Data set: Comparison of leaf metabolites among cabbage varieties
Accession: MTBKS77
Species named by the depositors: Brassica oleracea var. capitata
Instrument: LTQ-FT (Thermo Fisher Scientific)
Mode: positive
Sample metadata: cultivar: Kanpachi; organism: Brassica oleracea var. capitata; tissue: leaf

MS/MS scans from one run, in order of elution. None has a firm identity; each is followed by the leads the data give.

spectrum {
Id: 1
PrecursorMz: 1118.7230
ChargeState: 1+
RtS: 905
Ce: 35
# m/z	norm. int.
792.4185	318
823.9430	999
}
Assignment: Tentative composition C60H96N9O11+. This ion alone may not settle the call. Much of the strong signal is not assigned to this ion.

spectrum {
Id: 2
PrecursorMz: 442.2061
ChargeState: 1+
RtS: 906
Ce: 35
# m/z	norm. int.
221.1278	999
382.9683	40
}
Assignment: Likely siloxane background ion. A better scan would help confirm this.

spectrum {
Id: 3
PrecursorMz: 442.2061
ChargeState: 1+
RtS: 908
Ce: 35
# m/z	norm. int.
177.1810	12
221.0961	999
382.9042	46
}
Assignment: Likely siloxane background ion. A better scan would help confirm this.

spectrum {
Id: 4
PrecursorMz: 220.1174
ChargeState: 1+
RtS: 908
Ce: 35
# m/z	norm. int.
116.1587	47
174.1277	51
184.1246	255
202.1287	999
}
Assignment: The ion is C9H18NO5+. A better scan would help confirm this. Much of the strong signal is not assigned to this ion.

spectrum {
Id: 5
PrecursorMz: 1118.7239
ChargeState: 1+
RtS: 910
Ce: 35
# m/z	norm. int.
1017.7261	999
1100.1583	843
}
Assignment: Tentative composition C60H96N9O11+. This ion alone may not settle the call.

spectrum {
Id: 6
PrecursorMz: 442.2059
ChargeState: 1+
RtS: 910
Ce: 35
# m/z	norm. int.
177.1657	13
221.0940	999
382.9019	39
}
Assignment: Likely siloxane background ion. A better scan would help confirm this.

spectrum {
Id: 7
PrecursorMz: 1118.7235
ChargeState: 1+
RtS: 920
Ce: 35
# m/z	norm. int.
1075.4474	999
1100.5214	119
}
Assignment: Tentative composition C60H96N9O11+. This ion alone may not settle the call. Much of the strong signal is not assigned to this ion.

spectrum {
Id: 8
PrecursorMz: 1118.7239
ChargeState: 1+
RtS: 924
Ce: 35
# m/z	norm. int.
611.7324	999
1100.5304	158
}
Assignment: Tentative composition C60H96N9O11+. This ion alone may not settle the call. Much of the strong signal is not assigned to this ion.

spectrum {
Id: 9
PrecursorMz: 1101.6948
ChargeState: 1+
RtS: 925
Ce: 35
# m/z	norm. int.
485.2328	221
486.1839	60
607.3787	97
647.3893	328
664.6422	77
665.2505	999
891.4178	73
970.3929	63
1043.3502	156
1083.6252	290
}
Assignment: Tentatively Aureobasidin A, CCC(C)C1NC(=O)C2CCCN2C(=O)C(Cc2ccccc2)N(C)C(=O)C(Cc2ccccc2)NC(=O)C(C(C)C)N(C)C(=O)C(C(C)CC)OC(=O)C(C(C)(C)O)N(C)C(=O)C(CC(C)C)NC(=O)C(C(C)C)N(C)C1=O or a related isomer (C60H92N8O11, [M+H]+). Likely class: Peptidomimetics. A better scan would help confirm this.
Ranked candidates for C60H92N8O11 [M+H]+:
Aureobasidin A, CCC(C)C1NC(=O)C2CCCN2C(=O)C(Cc2ccccc2)N(C)C(=O)C(Cc2ccccc2)NC(=O)C(C(C)C)N(C)C(=O)C(C(C)CC)OC(=O)C(C(C)(C)O)N(C)C(=O)C(CC(C)C)NC(=O)C(C(C)C)N(C)C1=O, p=53%
CCC(C)C1OC(=O)C(C(C)(C)O)N(C)C(=O)C(CC(C)C)NC(=O)C(C(C)C)N(C)C(=O)C(CC(C)C)NC(=O)C2CCCN2C(=O)C(Cc2ccccc2)N(C)C(=O)C(Cc2ccccc2)NC(=O)C(C(C)C)N(C)C1=O, p=10%
CCC(C)C1N=C(O)C2CCCN2C(=O)C(C(O)c2ccccc2)N(C)C(=O)C(Cc2ccccc2)N=C(O)C(C(C)C)N(C)C(=O)C(C(C)CC)OC(=O)C(C(C)C)N(C)C(=O)C(CC(C)C)N=C(O)C(C(C)C)N(C)C1=O, p=5%
CCC(C)C1NC(=O)C2CCCN2C(=O)C(Cc2ccccc2)N(C)C(=O)C(Cc2ccccc2)NC(=O)C(C(C)C)N(C)C(=O)C(C(C)CC)OC(=O)C(C(O)CC)N(C)C(=O)C(CC(C)C)NC(=O)C(C(C)C)N(C)C1=O, p=3%
none of these, p=29%

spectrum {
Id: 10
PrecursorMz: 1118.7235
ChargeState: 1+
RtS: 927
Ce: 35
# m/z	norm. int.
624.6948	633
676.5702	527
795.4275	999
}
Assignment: Tentative composition C60H96N9O11+. This ion alone may not settle the call.
Peaks:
795.4275 C41H59N6O10+

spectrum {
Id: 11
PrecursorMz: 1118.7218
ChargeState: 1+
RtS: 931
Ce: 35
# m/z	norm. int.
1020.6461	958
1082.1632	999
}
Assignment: Tentative composition C60H96N9O11+. This ion alone may not settle the call. Much of the strong signal is not assigned to this ion.

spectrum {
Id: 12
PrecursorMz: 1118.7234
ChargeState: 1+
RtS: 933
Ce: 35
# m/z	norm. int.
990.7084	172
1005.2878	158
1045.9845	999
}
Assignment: Tentative composition C60H96N9O11+. This ion alone may not settle the call. Much of the strong signal is not assigned to this ion.

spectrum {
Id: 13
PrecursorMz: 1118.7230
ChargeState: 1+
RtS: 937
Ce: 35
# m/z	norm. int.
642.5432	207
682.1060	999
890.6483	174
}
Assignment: Tentative composition C60H96N9O11+. This ion alone may not settle the call. Much of the strong signal is not assigned to this ion.

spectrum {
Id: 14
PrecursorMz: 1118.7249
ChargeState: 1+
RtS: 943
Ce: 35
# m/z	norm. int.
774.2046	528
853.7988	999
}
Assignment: Tentative composition C60H96N9O11+. This ion alone may not settle the call. Much of the strong signal is not assigned to this ion.

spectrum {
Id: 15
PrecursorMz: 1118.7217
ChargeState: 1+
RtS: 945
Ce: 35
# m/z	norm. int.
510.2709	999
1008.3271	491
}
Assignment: Tentative composition C60H96N9O11+. This ion alone may not settle the call.

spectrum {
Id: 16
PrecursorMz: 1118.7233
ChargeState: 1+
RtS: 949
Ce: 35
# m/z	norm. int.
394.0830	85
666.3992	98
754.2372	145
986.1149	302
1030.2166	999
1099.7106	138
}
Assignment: Tentative composition C60H96N9O11+. This ion alone may not settle the call. Much of the strong signal is not assigned to this ion.

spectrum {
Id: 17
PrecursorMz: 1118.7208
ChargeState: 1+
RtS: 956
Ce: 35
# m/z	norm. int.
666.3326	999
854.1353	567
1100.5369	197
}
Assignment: Tentative composition C60H96N9O11+. This ion alone may not settle the call.

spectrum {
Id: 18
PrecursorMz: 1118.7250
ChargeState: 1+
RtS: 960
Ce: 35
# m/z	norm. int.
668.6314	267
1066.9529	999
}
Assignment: Tentative composition C60H96N9O11+. This ion alone may not settle the call. Much of the strong signal is not assigned to this ion.

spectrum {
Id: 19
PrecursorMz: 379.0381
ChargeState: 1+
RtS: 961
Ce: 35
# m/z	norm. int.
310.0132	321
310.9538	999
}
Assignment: Likely inorganic or metal-containing ion. A better scan would help confirm this.

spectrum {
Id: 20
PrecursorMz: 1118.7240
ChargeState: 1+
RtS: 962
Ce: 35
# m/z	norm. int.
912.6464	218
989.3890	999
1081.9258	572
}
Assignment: Tentative composition C60H96N9O11+. This ion alone may not settle the call. Much of the strong signal is not assigned to this ion.

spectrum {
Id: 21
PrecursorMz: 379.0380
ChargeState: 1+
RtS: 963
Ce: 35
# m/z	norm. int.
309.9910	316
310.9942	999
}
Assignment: Likely inorganic or metal-containing ion. A better scan would help confirm this.

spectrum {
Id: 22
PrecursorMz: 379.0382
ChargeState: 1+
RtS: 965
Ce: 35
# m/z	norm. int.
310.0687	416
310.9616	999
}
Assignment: Likely inorganic or metal-containing ion. A better scan would help confirm this.

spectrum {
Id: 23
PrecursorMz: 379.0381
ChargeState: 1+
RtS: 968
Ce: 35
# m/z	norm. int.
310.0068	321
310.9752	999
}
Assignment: Likely inorganic or metal-containing ion. A better scan would help confirm this.

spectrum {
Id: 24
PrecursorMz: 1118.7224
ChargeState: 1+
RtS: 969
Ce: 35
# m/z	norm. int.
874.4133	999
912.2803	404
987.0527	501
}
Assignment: Tentative composition C60H96N9O11+. This ion alone may not settle the call. Much of the strong signal is not assigned to this ion.

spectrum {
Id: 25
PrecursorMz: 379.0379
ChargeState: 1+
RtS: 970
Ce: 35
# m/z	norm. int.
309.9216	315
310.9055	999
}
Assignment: Likely inorganic or metal-containing ion. A better scan would help confirm this.

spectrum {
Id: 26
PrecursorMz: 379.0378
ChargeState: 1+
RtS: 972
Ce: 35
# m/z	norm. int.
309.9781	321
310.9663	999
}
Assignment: Likely inorganic or metal-containing ion. A better scan would help confirm this.

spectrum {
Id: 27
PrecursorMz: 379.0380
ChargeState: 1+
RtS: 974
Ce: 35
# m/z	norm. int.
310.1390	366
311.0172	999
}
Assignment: Likely inorganic or metal-containing ion. A better scan would help confirm this.

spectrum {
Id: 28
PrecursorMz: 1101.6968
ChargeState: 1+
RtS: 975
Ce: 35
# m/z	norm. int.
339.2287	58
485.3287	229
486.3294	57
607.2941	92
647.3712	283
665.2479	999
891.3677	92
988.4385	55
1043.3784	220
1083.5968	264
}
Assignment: Tentatively Aureobasidin A, CCC(C)C1NC(=O)C2CCCN2C(=O)C(Cc2ccccc2)N(C)C(=O)C(Cc2ccccc2)NC(=O)C(C(C)C)N(C)C(=O)C(C(C)CC)OC(=O)C(C(C)(C)O)N(C)C(=O)C(CC(C)C)NC(=O)C(C(C)C)N(C)C1=O or a related isomer (C60H92N8O11, [M+H]+).
Ranked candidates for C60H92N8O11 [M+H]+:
Aureobasidin A, CCC(C)C1NC(=O)C2CCCN2C(=O)C(Cc2ccccc2)N(C)C(=O)C(Cc2ccccc2)NC(=O)C(C(C)C)N(C)C(=O)C(C(C)CC)OC(=O)C(C(C)(C)O)N(C)C(=O)C(CC(C)C)NC(=O)C(C(C)C)N(C)C1=O, p=56%
none of these, p=44%
Peaks:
665.2479 C33H37N4O11+

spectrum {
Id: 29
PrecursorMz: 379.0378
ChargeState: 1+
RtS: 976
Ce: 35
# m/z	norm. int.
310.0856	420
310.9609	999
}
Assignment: Likely inorganic or metal-containing ion. A better scan would help confirm this.

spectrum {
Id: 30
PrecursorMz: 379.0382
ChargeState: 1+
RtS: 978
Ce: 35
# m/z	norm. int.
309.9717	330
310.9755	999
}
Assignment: Likely inorganic or metal-containing ion. A better scan would help confirm this.
